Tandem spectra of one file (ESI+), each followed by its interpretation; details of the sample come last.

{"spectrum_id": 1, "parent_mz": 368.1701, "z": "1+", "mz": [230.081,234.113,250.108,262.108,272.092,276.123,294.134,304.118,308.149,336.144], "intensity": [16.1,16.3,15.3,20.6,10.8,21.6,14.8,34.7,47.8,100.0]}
Ion C18H26NO7+, likely [M+H]+ of C18H25NO7; structure open. Elutes at 453 s.
Fragment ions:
234.113 = C13H16NO3+ (C5H10O4 lost)
250.108 = C13H16NO4+ (C5H10O3 lost)
262.108 = C14H16NO4+ (C4H10O3 lost)
272.092 = C15H14NO4+ (C3H12O3 lost)
276.123 = C15H18NO4+ (C3H8O3 lost)
294.134 = C15H20NO5+ (C3H6O2 lost)
304.118 = C16H18NO5+ (C2H8O2 lost)
308.149 = C16H22NO5+ (C2H4O2 lost)
336.144 = C17H22NO6+ (CH4O lost)

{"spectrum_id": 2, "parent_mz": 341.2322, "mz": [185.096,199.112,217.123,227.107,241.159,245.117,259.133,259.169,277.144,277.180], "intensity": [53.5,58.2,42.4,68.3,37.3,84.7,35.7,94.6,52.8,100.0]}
Best ion formula, uncertain: C19H33O5+. This ion alone may not settle the call. Much of the strong signal is not assigned to this ion. Elutes at 456 s.

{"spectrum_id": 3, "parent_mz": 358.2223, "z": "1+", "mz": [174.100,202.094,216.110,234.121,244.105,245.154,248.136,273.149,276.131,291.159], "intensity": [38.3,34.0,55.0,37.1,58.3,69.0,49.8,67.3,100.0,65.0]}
Ion C18H32NO6+, likely [M+NH4]+ of C18H28O6; structure open. Much of the strong signal is not assigned to this ion. Elutes at 457 s.

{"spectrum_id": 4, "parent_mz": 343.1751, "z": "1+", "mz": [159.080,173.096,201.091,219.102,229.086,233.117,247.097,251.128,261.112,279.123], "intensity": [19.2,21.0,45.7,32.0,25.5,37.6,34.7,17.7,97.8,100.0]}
Ion C17H27O7+, likely [M+H]+ of C17H26O7; structure open. Elutes at 458 s.
Fragment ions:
159.080 = C11H11O+ (C6H16O6 lost)
173.096 = C12H13O+ (C5H14O6 lost)
229.086 = C14H13O3+ (C3H14O4 lost)
233.117 = C14H17O3+ (C3H10O4 lost)
247.097 = C14H15O4+ (C3H12O3 lost)
251.128 = C14H19O4+ (C3H8O3 lost)
261.112 = C15H17O4+ (C2H10O3 lost)
279.123 = C15H19O5+ (C2H8O2 lost)

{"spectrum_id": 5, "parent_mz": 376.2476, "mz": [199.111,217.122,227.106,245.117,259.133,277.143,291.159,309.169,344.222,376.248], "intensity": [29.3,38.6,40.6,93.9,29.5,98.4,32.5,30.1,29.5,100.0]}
Mass differences fit CH4O to 344.222. Formula candidates: C22H34NO4+ 0.64. Under C22H34NO4+: assigned ions: 344.222 C21H30NO3+, 291.159 C17H23O4+, 277.143 C16H21O4+, 259.133 C16H19O3+, 245.117 C15H17O3+, 217.122 C14H17O2+, 199.111 C14H15O+. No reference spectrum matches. Elutes at 460 s.

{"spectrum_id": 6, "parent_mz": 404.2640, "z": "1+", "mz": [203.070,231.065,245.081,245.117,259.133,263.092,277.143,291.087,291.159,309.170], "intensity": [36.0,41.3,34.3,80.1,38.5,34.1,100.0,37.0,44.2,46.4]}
Formula candidates: C20H38NO7+ 0.20. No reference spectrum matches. Elutes at 461 s.

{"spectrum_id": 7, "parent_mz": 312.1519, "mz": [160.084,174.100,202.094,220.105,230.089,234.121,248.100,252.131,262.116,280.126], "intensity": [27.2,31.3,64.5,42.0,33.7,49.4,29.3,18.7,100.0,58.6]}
Best ion formula, uncertain: C16H23O6+. The selected precursor is its M+1 isotope peak. Elutes at 462 s.

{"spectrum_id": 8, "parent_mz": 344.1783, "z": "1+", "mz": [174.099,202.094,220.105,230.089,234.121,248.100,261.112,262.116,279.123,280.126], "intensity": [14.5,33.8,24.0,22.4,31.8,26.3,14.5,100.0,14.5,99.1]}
Best ion formula, uncertain: C17H27O7+. The selected precursor is its M+1 isotope peak. Elutes at 463 s.

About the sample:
Source given for the study: environmental samples
Acquired on: Q Exactive
Study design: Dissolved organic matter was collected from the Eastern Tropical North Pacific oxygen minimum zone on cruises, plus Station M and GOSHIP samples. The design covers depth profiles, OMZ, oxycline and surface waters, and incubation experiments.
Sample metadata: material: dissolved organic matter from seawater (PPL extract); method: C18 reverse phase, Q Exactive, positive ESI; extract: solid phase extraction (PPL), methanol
Study: Lab ETNP 2017 and 2018
